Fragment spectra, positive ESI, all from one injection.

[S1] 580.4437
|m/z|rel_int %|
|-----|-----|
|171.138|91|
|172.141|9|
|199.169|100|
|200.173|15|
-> [M+NH4]+ of C30H58O9, probably CCCCCCCCCC(=O)OCCOCCOCCOCCOCCOCCOC(=O)CCCCCCC. Confidence 0.72. Elutes at 14.2 min.
Peak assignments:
199.169 C12H23O2+ from *CCOC(=O)CCCCCCCCC
171.138 C10H19O2+
Candidates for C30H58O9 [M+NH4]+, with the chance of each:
CCCCCCCCCC(=O)OCCOCCOCCOCCOCCOCCOC(=O)CCCCCCC, p=72%
CCCCCCCCCC(=O)OCCOCCOCCOCCOCCOCCOC(=O)C(CC)CCCC, p=6%
not listed, p=22%

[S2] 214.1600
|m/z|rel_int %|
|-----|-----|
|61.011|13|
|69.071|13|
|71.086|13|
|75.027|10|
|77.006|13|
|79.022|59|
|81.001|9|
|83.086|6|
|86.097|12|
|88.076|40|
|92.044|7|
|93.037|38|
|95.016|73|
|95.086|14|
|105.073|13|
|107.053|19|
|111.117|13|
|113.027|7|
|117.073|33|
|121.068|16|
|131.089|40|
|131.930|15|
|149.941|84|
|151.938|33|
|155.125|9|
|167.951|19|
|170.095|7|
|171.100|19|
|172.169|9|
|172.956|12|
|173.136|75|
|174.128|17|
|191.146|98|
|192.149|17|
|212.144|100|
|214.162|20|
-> Fragments with one fitting formula: 95.086 C7H11+, 83.086 C6H11+, 69.071 C5H9+. Elutes at 14.1 min.

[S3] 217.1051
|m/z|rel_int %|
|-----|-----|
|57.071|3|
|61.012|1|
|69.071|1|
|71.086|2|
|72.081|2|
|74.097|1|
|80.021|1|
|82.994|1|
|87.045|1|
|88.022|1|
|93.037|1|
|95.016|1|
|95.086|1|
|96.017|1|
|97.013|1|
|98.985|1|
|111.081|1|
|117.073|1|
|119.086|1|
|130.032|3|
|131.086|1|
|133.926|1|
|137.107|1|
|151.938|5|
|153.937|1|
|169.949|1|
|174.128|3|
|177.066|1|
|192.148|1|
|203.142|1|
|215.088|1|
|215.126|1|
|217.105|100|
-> Fragments with one fitting formula: 137.107 C8H13N2+, 131.086 C10H11+, 119.086 C9H11+, 74.097 C4H12N+, 72.081 C4H10N+, 71.086 C5H11+. Elutes at 14.1 min.

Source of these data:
Species: Theonella swinhoei
MS platform: Q Exactive
Strain: yellow chemotype
Material: whole sponge
Study: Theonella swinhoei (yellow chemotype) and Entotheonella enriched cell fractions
